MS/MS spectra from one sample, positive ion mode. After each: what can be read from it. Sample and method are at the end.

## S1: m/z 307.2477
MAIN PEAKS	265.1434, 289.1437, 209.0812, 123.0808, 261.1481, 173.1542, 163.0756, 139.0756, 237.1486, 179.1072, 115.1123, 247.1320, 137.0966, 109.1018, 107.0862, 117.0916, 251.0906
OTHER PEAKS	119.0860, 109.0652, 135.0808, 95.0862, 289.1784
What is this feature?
By mass alone: 119.0860 C9H11+, 109.1018 C8H13+, 107.0862 C8H11+, 95.0862 C7H11+. Retention time: 538 s.

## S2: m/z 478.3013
MAIN PEAKS	443.2651 [C23H39O8+], 255.1592 [C14H23O4+], 227.1280 [C12H19O4+], 425.2545 [C23H37O7+], 189.1122 [C9H17O4+], 135.1170 [C10H15+], 217.1434 [C11H21O4+], 245.1384 [C12H21O5+], 125.0965 [C8H13O+], 153.1275 [C10H17O+], 97.0651 [C6H9O+], 273.1686, 97.1016 [C7H13+], 123.0807, 266.1721, 153.0913 [C9H13O2+], 171.1019 [C9H15O3+], 107.0859 [C8H11+], 137.0958
OTHER PEAKS	109.1014 [C8H13+], 111.0805 [C7H11O+], 101.0601 [C5H9O2+]
What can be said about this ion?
Ion formula probably C23H44NO9+. Retention time: 539 s.

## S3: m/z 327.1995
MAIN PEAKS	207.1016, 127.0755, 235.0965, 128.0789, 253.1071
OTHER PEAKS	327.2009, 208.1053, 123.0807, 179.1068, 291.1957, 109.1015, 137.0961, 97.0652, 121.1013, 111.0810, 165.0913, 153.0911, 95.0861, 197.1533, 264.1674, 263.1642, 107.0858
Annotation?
By mass alone: 109.1015 C8H13+, 107.0858 C8H11+, 95.0861 C7H11+. Retention time: 543 s.

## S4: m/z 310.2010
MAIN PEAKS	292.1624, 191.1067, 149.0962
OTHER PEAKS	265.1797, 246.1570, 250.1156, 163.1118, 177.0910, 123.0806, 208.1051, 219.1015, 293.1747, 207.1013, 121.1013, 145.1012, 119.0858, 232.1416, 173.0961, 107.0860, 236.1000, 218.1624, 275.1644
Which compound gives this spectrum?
C17H28NO4+; most likely C17H24O4 as [M+NH4]+. No structure assigned. Retention time: 544 s.

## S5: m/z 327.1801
MAIN PEAKS	207.1016 [C12H15O3+], 127.0755 [C7H11O2+], 235.0964, 128.0789, 253.1070 [C13H17O5+]
OTHER PEAKS	123.0806, 208.1050, 121.1012, 165.0915 [C10H13O2+], 111.0808 [C7H11O+], 179.1068 [C11H15O2+], 264.1670, 153.0915 [C9H13O2+], 97.0652 [C6H9O+], 95.0861 [C7H11+], 291.1955, 310.1727, 197.1535 [C12H21O2+], 107.0857 [C8H11+], 109.1016 [C8H13+], 180.1101, 119.0859 [C9H11+]
Identity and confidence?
C17H27O6+; most likely C17H26O6 as [M+H]+. No structure assigned. Estimated probability 0.77. Retention time: 545 s.
Ranked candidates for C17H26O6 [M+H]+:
- CCOC(=O)C(CC1CC2CC1C1(C2)OCCO1)C(=O)OCC (0.09)
- CCCCCC1C(C(=O)OCC)C(=O)C=C(O)C1C(=O)OCC (0.05)
- not listed (0.86)

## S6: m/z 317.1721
MAIN PEAKS	317.1729 [C17H26NaO4+ precursor]
OTHER PEAKS	203.1043 [C11H16NaO2+], 123.0804, 109.1016 [C8H13+], 177.0910 [C11H13O2+], 95.0860 [C7H11+], 121.1016, 127.1121 [C8H15O+], 111.0810 [C7H11O+], 99.0809 [C6H11O+], 81.0705 [C6H9+], 93.0704 [C7H9+], 137.0956, 99.0446 [C5H7O2+], 125.0965 [C8H13O+], 119.0856 [C9H11+], 83.0861 [C6H11+], 282.2164, 109.0653 [C7H9O+], 124.0845, 135.1171 [C10H15+], 139.1116 [C9H15O+]
Identity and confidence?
C17H26NaO4+; most likely C17H26O4 as [M+Na]+. No structure assigned. Estimated probability 0.83. Retention time: 546 s.

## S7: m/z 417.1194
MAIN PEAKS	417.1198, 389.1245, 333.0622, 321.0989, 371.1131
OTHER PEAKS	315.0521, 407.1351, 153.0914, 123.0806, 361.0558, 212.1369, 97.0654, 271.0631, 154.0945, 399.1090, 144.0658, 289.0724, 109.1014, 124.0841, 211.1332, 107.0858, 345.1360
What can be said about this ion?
Ranked ion formulas (unconfirmed): C22H17N4O5+ (84% of fragment height). Losses from the precursor: CO to 389.1245. By mass alone: 144.0658 C6H10NO3+, 109.1014 C8H13+, 97.0654 C6H9O+. Retention time: 547 s.

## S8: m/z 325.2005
MAIN PEAKS	123.0806, 153.0910 [C9H13O2+], 169.0860 [C9H13O3+], 265.1435 [C13H22NaO4+], 223.0964, 121.1014, 109.0653 [C7H9O+], 149.0962 [C10H13O+], 95.0861 [C7H11+], 227.1276, 163.1115 [C11H15O+], 135.0805 [C9H11O+], 111.0806 [C7H11O+], 241.1072, 111.0444 [C6H7O2+], 109.1015 [C8H13+], 107.0859 [C8H11+], 167.1062 [C10H15O2+], 97.0652 [C6H9O+], 139.1117 [C9H15O+], 237.1482, 137.0963
What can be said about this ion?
Ion formula probably C16H30NaO5+. This ion alone may not settle the call. Estimated probability 0.63. Retention time: 547 s.

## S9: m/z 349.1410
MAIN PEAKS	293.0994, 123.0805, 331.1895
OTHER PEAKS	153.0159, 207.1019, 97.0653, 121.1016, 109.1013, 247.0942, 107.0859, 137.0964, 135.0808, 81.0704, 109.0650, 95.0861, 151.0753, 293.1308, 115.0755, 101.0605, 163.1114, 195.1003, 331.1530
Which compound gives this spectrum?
Ion formula probably C20H22NaO4+. Retention time: 548 s.

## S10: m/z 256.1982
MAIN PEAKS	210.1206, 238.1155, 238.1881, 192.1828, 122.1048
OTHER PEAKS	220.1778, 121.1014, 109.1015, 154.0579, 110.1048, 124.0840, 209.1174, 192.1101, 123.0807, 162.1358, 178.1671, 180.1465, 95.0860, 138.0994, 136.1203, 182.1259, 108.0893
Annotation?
Losses from the precursor: H2O to 238.1881, 2 H2O to 220.1778, CH2O2 + H2O to 192.1828. Retention time: 549 s.

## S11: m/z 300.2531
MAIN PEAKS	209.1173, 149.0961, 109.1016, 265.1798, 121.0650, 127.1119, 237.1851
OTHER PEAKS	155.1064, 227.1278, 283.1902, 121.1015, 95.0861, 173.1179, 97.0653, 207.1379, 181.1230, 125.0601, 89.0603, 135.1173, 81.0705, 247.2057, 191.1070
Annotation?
By mass alone: 109.1016 C8H13+, 95.0861 C7H11+, 89.0603 C4H9O2+, 81.0705 C6H9+. Retention time: 549 s.

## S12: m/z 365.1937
MAIN PEAKS	365.1934 [C18H30NaO6+ precursor], 305.1721 [C16H26NaO4+], 265.1408 [C13H22NaO4+], 123.0805
OTHER PEAKS	121.1016, 109.0653 [C7H9O+], 137.0963, 251.1264 [C12H20NaO4+], 109.1017 [C8H13+], 111.0807 [C7H11O+], 209.0788 [C9H14NaO4+], 125.0967 [C8H13O+], 95.0862 [C7H11+], 179.1069 [C11H15O2+], 135.0811 [C9H11O+], 319.1456, 97.0655 [C6H9O+], 177.0891 [C9H14NaO2+], 250.1074, 153.0912 [C9H13O2+], 119.0859 [C9H11+], 123.0427 [C5H8NaO2+]
Which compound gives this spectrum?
C18H30NaO6+; most likely C18H30O6 as [M+Na]+. No structure assigned. Estimated probability 0.85. Retention time: 551 s.

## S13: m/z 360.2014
MAIN PEAKS	97.0653 [C6H9O+], 155.1067 [C9H15O2+], 95.0861 [C7H11+], 109.1015 [C8H13+], 183.1381 [C11H19O2+], 99.0809 [C6H11O+]
OTHER PEAKS	137.0962, 101.0602 [C5H9O2+], 111.0808 [C7H11O+], 127.0755, 319.0833, 99.0445, 123.0808, 165.0913, 195.1014, 141.0913, 107.0859, 121.1010, 227.1180, 135.0806, 311.1754, 139.1119
Annotation?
Ion formula probably C17H30NO7+. Estimated probability 0.78. Retention time: 551 s.

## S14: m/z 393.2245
MAIN PEAKS	393.2252 [C20H34NaO6+ precursor], 325.1378
OTHER PEAKS	197.0789 [C8H14NaO4+], 255.1194, 123.0807, 257.1118, 333.2043 [C18H30NaO4+], 335.2196 [C18H32NaO4+], 97.0653 [C6H9O+], 181.1198 [C9H18NaO2+], 150.0273, 93.0705 [C7H9+], 149.0230 [C8H5O3+], 333.1689 [C17H26NaO5+], 82.9457, 109.0654 [C7H9O+], 365.1278, 119.0855 [C9H11+], 235.0945 [C11H16NaO4+], 107.0859 [C8H11+], 99.0446 [C5H7O2+], 139.0750 [C8H11O2+]
What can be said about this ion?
C20H34NaO6+; most likely C20H34O6 as [M+Na]+. No structure assigned. Estimated probability 0.81. Retention time: 553 s.

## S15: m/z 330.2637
MAIN PEAKS	98.9847, 109.1016 [C8H13+], 137.0962, 165.0912 [C10H13O2+], 183.1017, 149.1326 [C11H17+]
OTHER PEAKS	107.0860 [C8H11+], 123.0807, 95.0862 [C7H11+], 235.1693 [C15H23O2+], 123.1171 [C9H15+], 127.1121 [C8H15O+], 121.1015, 119.0857 [C9H11+], 217.1586 [C15H21O+], 195.1379, 111.0809 [C7H11O+], 189.1641, 139.0756 [C8H11O2+], 155.1067 [C9H15O2+], 295.1900, 125.0962 [C8H13O+]
Which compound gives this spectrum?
C18H36NO4+; most likely C18H32O4 as [M+NH4]+. No structure assigned. A better scan would help confirm this. Estimated probability 0.92. Retention time: 554 s.

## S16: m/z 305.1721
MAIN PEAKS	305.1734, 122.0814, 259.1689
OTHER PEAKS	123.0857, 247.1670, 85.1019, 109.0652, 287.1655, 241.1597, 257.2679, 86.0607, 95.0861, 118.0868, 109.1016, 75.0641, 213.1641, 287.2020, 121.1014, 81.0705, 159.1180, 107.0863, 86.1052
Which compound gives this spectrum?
Losses from the precursor: CH2O2 to 259.1689. By mass alone: 122.0814 C4H12NO3+, 118.0868 C5H12NO2+, 109.1016 C8H13+, 95.0861 C7H11+, 86.0607 C4H8NO+, 85.1019 C6H13+. Retention time: 555 s.

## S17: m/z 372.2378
MAIN PEAKS	97.0653 [C6H9O+], 95.0861 [C7H11+], 155.1066 [C9H15O2+], 109.1015 [C8H13+], 331.1517, 123.0807
OTHER PEAKS	137.0960, 121.1012, 98.9847, 99.0809 [C6H11O+], 372.2384 [C19H34NO6+ precursor], 111.0807 [C7H11O+], 123.1170 [C9H15+], 153.0909 [C9H13O2+], 127.0758 [C7H11O2+], 167.1067 [C10H15O2+], 139.0759 [C8H11O2+], 107.0859 [C8H11+], 165.0914 [C10H13O2+], 81.0704 [C6H9+], 355.1933, 267.1957 [C16H27O3+]
What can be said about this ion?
C19H34NO6+; most likely C19H30O6 as [M+NH4]+. No structure assigned. Estimated probability 0.77. Retention time: 556 s.

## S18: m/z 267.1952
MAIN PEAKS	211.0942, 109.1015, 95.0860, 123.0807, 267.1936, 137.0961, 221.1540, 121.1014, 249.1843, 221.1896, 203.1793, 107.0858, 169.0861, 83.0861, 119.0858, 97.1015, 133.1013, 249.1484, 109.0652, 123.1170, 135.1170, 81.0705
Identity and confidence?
Losses from the precursor: CH2O2 to 221.1896, C2H6O to 221.1540, CH2O2 + H2O to 203.1793. By mass alone: 135.1170 C10H15+, 133.1013 C10H13+, 123.1170 C9H15+, 119.0858 C9H11+, 109.1015 C8H13+, 107.0858 C8H11+, 97.1015 C7H13+, 95.0860 C7H11+, 83.0861 C6H11+, 81.0705 C6H9+. Retention time: 556 s.

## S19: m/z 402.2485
MAIN PEAKS	97.0653 [C6H9O+], 99.0446 [C5H7O2+], 99.0809 [C6H11O+], 111.0809 [C7H11O+], 109.1016 [C8H13+], 95.0861 [C7H11+], 123.0807, 153.0911 [C9H13O2+], 155.1066 [C9H15O2+], 137.0960, 101.0602 [C5H9O2+], 121.1015, 315.1110, 139.0755 [C8H11O2+], 109.0652 [C7H9O+], 107.0860 [C8H11+], 197.1166 [C11H17O3+], 125.0967 [C8H13O+]
OTHER PEAKS	141.0909 [C8H13O2+], 81.0705 [C6H9+], 113.0601 [C6H9O2+], 169.0860 [C9H13O3+]
Identity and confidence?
Ion formula probably C20H36NO7+. Estimated probability 0.80. Retention time: 558 s.

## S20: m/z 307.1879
MAIN PEAKS	307.1885 [C16H28NaO4+ precursor], 261.1485 [C14H22NaO3+]
OTHER PEAKS	171.1167 [C13H15+], 289.1438, 123.0807, 247.1677 [C14H24NaO2+], 251.0889, 121.1014, 109.0653 [C7H9O+], 205.0855 [C10H14NaO3+], 231.1385, 265.1432 [C13H22NaO4+], 95.0861 [C7H11+], 137.0963, 109.1014 [C8H13+], 289.1802 [C16H26NaO3+], 119.0856 [C9H11+], 249.1480, 147.1171 [C11H15+], 135.1169 [C10H15+], 113.0604 [C6H9O2+], 81.0706 [C6H9+]
What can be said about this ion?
C16H28NaO4+; most likely C16H28O4 as [M+Na]+. No structure assigned. Estimated probability 0.86. Retention time: 558 s.

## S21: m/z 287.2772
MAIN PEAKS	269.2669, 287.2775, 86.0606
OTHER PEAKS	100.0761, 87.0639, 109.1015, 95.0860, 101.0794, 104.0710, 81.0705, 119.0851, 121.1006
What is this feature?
Losses from the precursor: H2O to 269.2669. By mass alone: 86.0606 C4H8NO+. Retention time: 558 s.

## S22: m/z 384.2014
MAIN PEAKS	99.0445 [C5H7O2+], 119.0859 [C9H11+], 97.0653 [C6H9O+], 137.0960, 157.0862 [C8H13O3+], 193.1220 [C12H17O2+], 123.0808
OTHER PEAKS	349.2012, 153.0907 [C9H13O2+], 293.1382 [C16H21O5+], 249.1853 [C16H25O2+], 157.1227 [C9H17O2+], 95.0861 [C7H11+], 111.0808 [C7H11O+], 115.0756 [C6H11O2+], 165.0912 [C10H13O2+], 109.1015 [C8H13+], 121.1012, 163.0753 [C10H11O2+], 133.1012 [C10H13+], 179.0708 [C10H11O3+], 109.0652 [C7H9O+]
Best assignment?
Ion formula probably C19H30NO7+. Estimated probability 0.79. Retention time: 558 s.

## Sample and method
MS platform: Q Exactive
Method: IODA acquisition, positive mode
Run type: blank
Title: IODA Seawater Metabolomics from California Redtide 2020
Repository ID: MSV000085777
